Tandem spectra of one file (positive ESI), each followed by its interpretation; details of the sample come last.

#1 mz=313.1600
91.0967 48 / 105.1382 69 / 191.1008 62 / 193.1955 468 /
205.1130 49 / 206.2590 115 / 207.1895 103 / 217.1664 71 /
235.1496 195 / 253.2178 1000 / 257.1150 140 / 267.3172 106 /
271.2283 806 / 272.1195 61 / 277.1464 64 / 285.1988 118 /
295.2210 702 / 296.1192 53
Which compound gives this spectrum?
Ion formula C23H21O+; adduct and structure open. A better scan would help confirm this. Some main peaks are unassigned, so the spectrum may be mixed. It comes off at 727 s.

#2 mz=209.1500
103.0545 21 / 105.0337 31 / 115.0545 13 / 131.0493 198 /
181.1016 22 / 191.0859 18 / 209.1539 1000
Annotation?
No confident match or formula. It comes off at 648 s.

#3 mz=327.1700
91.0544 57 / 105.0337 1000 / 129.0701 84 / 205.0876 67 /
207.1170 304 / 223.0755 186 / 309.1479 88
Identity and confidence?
Fragments with one fitting formula: 129.0701 C10H9+, 91.0544 C7H7+. It comes off at 736 s.

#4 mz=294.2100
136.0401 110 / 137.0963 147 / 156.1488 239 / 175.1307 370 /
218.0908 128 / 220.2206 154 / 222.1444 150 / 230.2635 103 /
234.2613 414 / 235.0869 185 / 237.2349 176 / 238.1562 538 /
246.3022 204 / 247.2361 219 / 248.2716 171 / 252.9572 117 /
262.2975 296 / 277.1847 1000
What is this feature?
Losses from the precursor: NH3 to 277.1847. It comes off at 681 s.

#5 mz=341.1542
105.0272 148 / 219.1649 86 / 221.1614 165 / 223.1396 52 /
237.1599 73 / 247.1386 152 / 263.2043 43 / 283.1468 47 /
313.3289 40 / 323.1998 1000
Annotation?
Ion formula probably C24H21O2+. A better scan would help confirm this. Some main peaks are unassigned, so the spectrum may be mixed. It comes off at 608 s.

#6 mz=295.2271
91.0544 276 <C7H7+> / 95.0857 175 <C7H11+> / 105.0336 234 <C7H5O+> / 109.1013 332 <C8H13+> /
111.0807 107 <C7H11O+> / 121.1013 166 <C9H13+> / 123.0806 113 <C8H11O+> / 123.1168 145 <C9H15+> /
133.1013 111 <C10H13+> / 144.0809 923 / 145.0842 1000 / 147.1169 137 <C11H15+> /
149.1325 322 <C11H17+> / 179.1431 242 <C12H19O+> / 217.1013 344 / 249.2215 223 <C17H29O+> /
277.2166 863 <C18H29O2+> / 295.2265 774 <C18H31O3+ precursor>
What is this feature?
Ion formula C18H31O3+; adduct and structure open. Estimated probability 1.00. It comes off at 597 s.

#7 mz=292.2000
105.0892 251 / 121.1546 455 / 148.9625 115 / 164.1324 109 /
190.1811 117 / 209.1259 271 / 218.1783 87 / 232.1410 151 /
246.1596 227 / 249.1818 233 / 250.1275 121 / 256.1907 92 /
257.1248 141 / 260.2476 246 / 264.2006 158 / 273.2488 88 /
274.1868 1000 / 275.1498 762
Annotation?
Losses from the precursor: C2H6O to 246.1596. It comes off at 581 s.

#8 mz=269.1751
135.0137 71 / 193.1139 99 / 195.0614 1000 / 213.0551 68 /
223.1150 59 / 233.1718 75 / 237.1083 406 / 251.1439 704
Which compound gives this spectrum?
Ion formula C15H25O4+; adduct and structure open. A better scan would help confirm this. Some main peaks are unassigned, so the spectrum may be mixed. It comes off at 611 s.

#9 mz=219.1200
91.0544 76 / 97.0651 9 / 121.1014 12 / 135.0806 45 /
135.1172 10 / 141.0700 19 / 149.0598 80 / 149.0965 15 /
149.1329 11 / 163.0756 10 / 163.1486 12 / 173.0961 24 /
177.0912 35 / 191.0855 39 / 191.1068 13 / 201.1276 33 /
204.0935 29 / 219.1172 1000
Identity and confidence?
Fragments with one fitting formula: 135.1172 C10H15+, 121.1014 C9H13+, 91.0544 C7H7+. It comes off at 821 s.

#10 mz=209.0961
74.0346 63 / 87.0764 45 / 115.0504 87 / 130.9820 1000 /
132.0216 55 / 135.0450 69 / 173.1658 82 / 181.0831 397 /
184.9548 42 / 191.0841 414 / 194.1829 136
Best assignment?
Ion formula probably C15H13O+. A better scan would help confirm this. Some main peaks are unassigned, so the spectrum may be mixed. It comes off at 774 s.

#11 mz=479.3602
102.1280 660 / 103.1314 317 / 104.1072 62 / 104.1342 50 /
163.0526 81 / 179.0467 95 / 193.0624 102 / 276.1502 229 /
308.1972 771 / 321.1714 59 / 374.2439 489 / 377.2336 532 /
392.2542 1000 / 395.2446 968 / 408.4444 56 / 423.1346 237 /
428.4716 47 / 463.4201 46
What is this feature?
Fragments with one fitting formula: 104.1072 C5H14NO+, 102.1280 C6H16N+. It comes off at 660 s.

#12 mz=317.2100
105.0337 248 <C7H5O+> / 106.0370 117 / 125.1327 59 <C9H17+> / 135.0805 89 <C9H11O+> /
149.0598 1000 <C9H9O2+> / 153.1275 147 <C10H17O+> / 191.1069 143 <C12H15O2+> / 194.1048 67 /
239.0703 70 / 259.1696 59 <C17H23O2+> / 271.2057 49 <C19H27O+> / 289.2165 406 <C19H29O2+> /
298.1313 172 / 299.1342 97 / 299.2009 65 <C20H27O2+> / 317.2107 995 <C20H29O3+ precursor>
Best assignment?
Ion formula probably C20H29O3+. Estimated probability 0.81. It comes off at 796 s.

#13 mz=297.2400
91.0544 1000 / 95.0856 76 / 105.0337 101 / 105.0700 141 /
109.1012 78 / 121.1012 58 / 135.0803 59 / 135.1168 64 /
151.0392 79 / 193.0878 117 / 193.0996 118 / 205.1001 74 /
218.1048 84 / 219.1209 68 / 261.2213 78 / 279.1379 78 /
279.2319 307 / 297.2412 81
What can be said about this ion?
Fragments with one fitting formula: 95.0856 C7H11+, 91.0544 C7H7+. It comes off at 880 s.

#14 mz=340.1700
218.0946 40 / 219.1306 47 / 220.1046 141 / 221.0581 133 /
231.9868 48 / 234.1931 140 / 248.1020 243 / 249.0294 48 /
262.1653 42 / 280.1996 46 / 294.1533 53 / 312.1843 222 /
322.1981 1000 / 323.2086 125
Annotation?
Ion formula C24H22NO+; adduct and structure open. A better scan would help confirm this. Some main peaks are unassigned, so the spectrum may be mixed. It comes off at 819 s.

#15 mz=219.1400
91.0544 113 <C7H7+> / 105.0698 13 <C8H9+> / 117.0700 210 <C9H9+> / 131.0856 79 <C10H11+> /
135.0806 51 <C9H11O+> / 141.0701 13 <C11H9+> / 145.0650 14 <C10H9O+> / 149.0599 24 <C9H9O2+> /
149.0963 14 <C10H13O+> / 173.0965 38 <C12H13O+> / 173.1327 172 <C13H17+> / 175.1120 36 <C12H15O+> /
177.1275 10 <C12H17O+> / 191.0854 16 / 191.1070 13 <C12H15O2+> / 201.1277 102 <C14H17O+> /
204.0933 11 / 219.1381 1000 <C14H19O2+ precursor>
Identity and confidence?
C14H19O2+; most likely C14H18O2 as [M+H]+. No structure assigned. Estimated probability 0.75. It comes off at 665 s.

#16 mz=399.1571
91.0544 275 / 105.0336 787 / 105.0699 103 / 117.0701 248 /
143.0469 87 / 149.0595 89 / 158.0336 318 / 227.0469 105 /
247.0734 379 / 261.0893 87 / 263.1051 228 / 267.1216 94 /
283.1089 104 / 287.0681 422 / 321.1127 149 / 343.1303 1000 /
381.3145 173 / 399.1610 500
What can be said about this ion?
Fragments with one fitting formula: 117.0701 C9H9+, 105.0699 C8H9+, 91.0544 C7H7+. Formula candidates: C24H24NaO4+ 0.12. It comes off at 819 s.

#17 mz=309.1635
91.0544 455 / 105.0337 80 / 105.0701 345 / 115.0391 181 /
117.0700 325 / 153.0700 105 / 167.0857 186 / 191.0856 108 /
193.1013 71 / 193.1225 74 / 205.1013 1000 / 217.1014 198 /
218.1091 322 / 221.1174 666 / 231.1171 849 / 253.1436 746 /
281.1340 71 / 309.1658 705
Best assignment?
Losses from the precursor: C6H6 to 231.1171. Fragments with one fitting formula: 117.0700 C9H9+, 105.0701 C8H9+, 91.0544 C7H7+. It comes off at 758 s.

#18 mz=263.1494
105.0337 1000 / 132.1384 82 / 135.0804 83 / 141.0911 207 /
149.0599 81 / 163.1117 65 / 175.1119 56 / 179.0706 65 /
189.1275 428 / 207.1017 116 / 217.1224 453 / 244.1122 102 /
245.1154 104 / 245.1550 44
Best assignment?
Fragments with one fitting formula: 141.0911 C8H13O2+, 132.1384 C7H18NO+. It comes off at 629 s.

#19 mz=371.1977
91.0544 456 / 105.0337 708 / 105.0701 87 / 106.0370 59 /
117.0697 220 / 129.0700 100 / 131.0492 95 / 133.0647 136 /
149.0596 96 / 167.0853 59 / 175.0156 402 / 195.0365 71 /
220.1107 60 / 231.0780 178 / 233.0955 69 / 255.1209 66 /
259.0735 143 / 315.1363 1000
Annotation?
Losses from the precursor: C4H8 to 315.1363. Formula candidates: C19H32O5P+ 0.52. Assuming C19H32O5P+: main product ions: 315.1363 C15H24O5P+, 259.0735 C11H16O5P+, 231.0780 C10H16O4P+, 175.0156 C6H8O4P+, 167.0853 C13H11+, 149.0596 C9H9O2+, 133.0647 C9H9O+, 131.0492 C9H7O+, 129.0700 C10H9+, 117.0697 C9H9+, 105.0701 C8H9+, 105.0337 C7H5O+, 91.0544 C7H7+. It comes off at 865 s.

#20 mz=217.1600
95.0857 104 <C7H11+> / 133.1013 11 <C10H13+> / 135.0806 53 <C9H11O+> / 147.0807 12 <C10H11O+> /
147.1170 9 <C11H15+> / 155.0703 16 / 158.0127 8 / 161.0962 31 <C11H13O+> /
161.1330 8 <C12H17+> / 173.0810 11 / 175.1119 33 <C12H15O+> / 189.0910 12 /
189.1276 13 <C13H17O+> / 189.1639 12 <C14H21+> / 199.1484 8 <C15H19+> / 202.0776 6 /
215.0864 10 / 217.1590 1000 <C15H21O+ precursor>
What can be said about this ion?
C15H21O+; most likely C15H20O as [M+H]+. No structure assigned. Estimated probability 0.82. It comes off at 855 s.

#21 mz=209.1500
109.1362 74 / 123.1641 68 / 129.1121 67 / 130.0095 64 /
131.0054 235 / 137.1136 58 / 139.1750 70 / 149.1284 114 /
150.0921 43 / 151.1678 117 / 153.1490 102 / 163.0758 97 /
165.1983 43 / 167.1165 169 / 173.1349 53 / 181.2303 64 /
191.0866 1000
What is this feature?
Losses from the precursor: C2H4O2 to 149.1284. Fragments with one fitting formula: 149.1284 C6H17N2O2+. It comes off at 843 s.

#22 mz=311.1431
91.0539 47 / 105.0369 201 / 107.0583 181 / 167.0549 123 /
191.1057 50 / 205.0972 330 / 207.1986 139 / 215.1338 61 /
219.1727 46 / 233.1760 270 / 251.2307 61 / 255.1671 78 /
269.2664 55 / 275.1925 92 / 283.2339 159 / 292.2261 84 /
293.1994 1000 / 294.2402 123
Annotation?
Ion formula C23H19O+; adduct and structure open. A better scan would help confirm this. Some main peaks are unassigned, so the spectrum may be mixed. It comes off at 612 s.

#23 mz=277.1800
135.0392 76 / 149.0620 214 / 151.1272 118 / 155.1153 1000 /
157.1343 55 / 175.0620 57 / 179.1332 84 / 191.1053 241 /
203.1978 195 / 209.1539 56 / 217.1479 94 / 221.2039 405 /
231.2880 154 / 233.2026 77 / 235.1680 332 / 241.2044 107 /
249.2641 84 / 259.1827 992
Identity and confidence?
Ion formula C17H25O3+; adduct and structure open. A better scan would help confirm this. Some main peaks are unassigned, so the spectrum may be mixed. It comes off at 829 s.

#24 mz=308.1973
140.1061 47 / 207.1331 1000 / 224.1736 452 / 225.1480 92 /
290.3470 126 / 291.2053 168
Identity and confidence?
Ion formula C16H26N3O3+; adduct and structure open. A better scan would help confirm this. Some main peaks are unassigned, so the spectrum may be mixed. It comes off at 668 s.

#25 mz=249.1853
91.0544 114 <C7H7+> / 105.0337 165 <C7H5O+> / 105.0701 23 <C8H9+> / 107.0495 14 <C7H7O+> /
117.0701 50 <C9H9+> / 129.0701 78 <C10H9+> / 132.1385 22 / 135.0807 20 <C9H11O+> /
143.0856 23 / 149.0598 14 <C9H9O2+> / 161.0963 84 <C11H13O+> / 171.0806 38 /
175.1120 14 <C12H15O+> / 193.1227 240 <C12H17O2+> / 205.1016 18 / 216.0936 28 /
231.1172 217 / 249.1853 1000 <C16H25O2+ precursor>
What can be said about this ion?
C16H25O2+; most likely C16H24O2 as [M+H]+. No structure assigned. Estimated probability 0.87. It comes off at 866 s.

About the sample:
Species: Homo sapiens
Mass spectrometer: LTQ Orbitrap Velos
Sample: time: 36 h; treatment: mock infection; extract: MPLEx chloroform/methanol, lipid phase; method: lipidomics, positive mode, LC-MS/MS, LTQ Orbitrap Velos; material: primary human airway epithelial cells
Title: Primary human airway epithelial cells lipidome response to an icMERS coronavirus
